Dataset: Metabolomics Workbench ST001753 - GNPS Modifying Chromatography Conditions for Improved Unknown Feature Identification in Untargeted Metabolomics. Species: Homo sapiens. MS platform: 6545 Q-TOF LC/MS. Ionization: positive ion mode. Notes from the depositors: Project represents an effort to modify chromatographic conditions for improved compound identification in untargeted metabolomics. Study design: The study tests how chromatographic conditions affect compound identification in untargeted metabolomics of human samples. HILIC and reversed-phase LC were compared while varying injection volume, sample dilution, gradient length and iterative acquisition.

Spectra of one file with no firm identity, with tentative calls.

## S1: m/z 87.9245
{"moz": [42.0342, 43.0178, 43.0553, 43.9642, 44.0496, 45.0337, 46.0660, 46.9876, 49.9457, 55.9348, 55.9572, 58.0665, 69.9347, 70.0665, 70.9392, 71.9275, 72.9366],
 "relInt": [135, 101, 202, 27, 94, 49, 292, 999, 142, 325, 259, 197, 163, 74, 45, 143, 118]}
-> Reads as inorganic or metal-containing ion. (p = 0.80)

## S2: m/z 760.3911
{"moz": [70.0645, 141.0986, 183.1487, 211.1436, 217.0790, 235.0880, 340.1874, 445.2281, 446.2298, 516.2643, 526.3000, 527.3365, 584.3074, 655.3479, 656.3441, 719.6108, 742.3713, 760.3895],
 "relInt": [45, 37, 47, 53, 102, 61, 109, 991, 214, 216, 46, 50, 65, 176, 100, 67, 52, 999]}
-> Best ion formula, uncertain: C33H58N7O11S+. (p = 0.75).
Peaks: m/z 70.0645 C4H8N+; m/z 183.1487 C10H19N2O+; m/z 211.1436 C11H19N2O2+; m/z 217.0790 C12H13N2S+; m/z 445.2281 C19H33N4O8+; m/z 516.2643 C22H38N5O9+; m/z 655.3479 C30H51N6O8S+ (loss of C3H7NO3); m/z 656.3441 C29H50N7O8S+ (loss of C4H8O3); m/z 760.3895 precursor

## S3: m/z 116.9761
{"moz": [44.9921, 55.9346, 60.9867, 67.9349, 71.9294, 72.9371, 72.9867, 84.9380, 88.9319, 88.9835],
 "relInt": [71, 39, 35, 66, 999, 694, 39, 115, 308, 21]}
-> Reads as inorganic or metal-containing ion. (p = 0.80)

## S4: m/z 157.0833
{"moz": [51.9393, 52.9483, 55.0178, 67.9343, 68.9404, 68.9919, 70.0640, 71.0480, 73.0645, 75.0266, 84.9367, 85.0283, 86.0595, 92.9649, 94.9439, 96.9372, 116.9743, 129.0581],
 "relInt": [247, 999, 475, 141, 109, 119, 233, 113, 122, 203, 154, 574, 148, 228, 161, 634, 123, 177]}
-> Low-mass fragments fit 86.0595 C4H8NO+, 85.0283 C4H5O2+, 73.0645 C4H9O+. Formula: undetermined. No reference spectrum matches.

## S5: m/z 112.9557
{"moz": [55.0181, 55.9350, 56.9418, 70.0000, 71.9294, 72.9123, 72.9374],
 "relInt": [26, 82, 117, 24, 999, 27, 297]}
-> Reads as inorganic or metal-containing ion. (p = 0.80)

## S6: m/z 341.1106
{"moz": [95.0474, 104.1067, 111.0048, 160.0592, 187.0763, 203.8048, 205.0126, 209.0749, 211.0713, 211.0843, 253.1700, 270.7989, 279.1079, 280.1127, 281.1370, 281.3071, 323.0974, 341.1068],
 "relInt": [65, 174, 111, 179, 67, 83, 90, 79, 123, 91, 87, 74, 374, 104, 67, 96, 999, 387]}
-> Low-mass fragments fit 104.1067 C5H14NO+. Possible markers: 104.1067 (choline). Formula: undetermined. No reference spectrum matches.

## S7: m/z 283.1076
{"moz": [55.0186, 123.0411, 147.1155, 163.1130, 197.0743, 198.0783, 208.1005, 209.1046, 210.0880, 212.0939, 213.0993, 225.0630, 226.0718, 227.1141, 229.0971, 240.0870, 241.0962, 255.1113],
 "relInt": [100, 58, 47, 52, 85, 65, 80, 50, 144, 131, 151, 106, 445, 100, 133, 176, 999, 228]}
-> Best ion formula, uncertain: C16H15N2O3+. The call may need more than this one scan. (p = 0.65).
Peaks: m/z 55.0186 C3H3O+; m/z 212.0939 C13H12N2O+•; m/z 229.0971 C13H13N2O2+ (loss of C3H2O); m/z 241.0962 C14H13N2O2+ (loss of C2H2O); m/z 255.1113 C15H15N2O2+ (loss of CO)

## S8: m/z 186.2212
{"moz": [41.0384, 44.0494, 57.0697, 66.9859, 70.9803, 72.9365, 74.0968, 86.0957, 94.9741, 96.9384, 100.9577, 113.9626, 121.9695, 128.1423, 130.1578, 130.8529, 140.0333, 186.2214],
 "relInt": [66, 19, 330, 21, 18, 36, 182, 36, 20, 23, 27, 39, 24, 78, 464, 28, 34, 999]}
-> Best ion formula, uncertain: C12H28N+. The call may need more than this one scan. (p = 0.84).
Peaks: m/z 41.0384 C3H5+ (loss of C9H23N); m/z 44.0494 C2H6N+ (loss of C10H22); m/z 57.0697 C4H9+ (loss of C8H19N); m/z 74.0968 C4H12N+ (loss of C8H16); m/z 86.0957 C5H12N+ (loss of C7H16); m/z 128.1423 C8H18N+ (loss of C4H10); m/z 130.1578 C8H20N+ (loss of C4H8); m/z 186.2214 precursor

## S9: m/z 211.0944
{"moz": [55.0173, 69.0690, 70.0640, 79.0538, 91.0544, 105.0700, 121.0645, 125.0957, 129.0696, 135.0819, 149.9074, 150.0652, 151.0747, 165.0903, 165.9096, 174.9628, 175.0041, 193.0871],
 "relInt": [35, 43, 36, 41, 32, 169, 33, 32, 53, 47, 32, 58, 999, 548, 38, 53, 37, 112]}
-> Low-mass fragments fit 150.0652 C7H8N3O+. Formula: undetermined. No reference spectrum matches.

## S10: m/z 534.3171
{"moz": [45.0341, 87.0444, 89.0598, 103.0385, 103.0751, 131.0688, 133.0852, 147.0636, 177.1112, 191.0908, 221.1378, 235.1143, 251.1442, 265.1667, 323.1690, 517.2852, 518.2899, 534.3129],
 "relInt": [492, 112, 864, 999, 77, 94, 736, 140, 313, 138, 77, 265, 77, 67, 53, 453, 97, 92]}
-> Low-mass fragments fit 103.0751 C5H11O2+, 103.0385 C4H7O3+, 89.0598 C4H9O2+, 87.0444 C4H7O2+. Possible markers: 89.0598 (polyethylene glycol unit). Formula: undetermined. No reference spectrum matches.

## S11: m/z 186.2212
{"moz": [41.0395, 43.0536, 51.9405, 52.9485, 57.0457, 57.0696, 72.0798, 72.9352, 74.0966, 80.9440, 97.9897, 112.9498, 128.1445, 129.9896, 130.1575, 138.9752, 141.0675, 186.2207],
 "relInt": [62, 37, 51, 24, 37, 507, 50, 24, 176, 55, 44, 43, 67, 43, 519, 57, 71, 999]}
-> Best ion formula, uncertain: C12H28N+. The call may need more than this one scan.

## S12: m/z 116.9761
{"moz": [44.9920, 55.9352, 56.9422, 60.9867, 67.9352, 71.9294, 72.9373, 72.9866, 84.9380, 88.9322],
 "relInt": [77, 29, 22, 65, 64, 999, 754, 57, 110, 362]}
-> Reads as inorganic or metal-containing ion. (p = 0.80)

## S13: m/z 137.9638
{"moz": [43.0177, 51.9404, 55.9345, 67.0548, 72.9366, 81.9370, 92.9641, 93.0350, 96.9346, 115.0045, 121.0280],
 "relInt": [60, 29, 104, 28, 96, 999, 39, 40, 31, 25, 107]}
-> Reads as inorganic or metal-containing ion. (p = 0.80)

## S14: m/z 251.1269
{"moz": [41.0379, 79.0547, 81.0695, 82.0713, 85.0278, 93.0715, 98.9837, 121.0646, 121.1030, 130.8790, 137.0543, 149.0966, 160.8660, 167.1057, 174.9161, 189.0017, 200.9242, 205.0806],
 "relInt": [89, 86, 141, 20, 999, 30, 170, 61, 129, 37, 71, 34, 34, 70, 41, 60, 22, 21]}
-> Best ion formula, uncertain: C14H19O4+. (p = 0.55).
Peaks: m/z 41.0379 C3H5+; m/z 79.0547 C6H7+ (loss of C8H12O4); m/z 81.0695 C6H9+ (loss of C8H10O4); m/z 85.0278 C4H5O2+ (loss of C10H14O2); m/z 121.0646 C8H9O+ (loss of C6H10O3); m/z 167.1057 C10H15O2+ (loss of C4H4O2)

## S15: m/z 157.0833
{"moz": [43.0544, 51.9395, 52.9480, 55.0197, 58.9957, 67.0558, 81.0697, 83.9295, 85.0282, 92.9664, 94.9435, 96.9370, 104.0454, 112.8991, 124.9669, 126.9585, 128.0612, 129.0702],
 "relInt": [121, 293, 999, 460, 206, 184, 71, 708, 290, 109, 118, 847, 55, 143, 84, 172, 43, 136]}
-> Reads as inorganic or metal-containing ion. (p = 0.80)
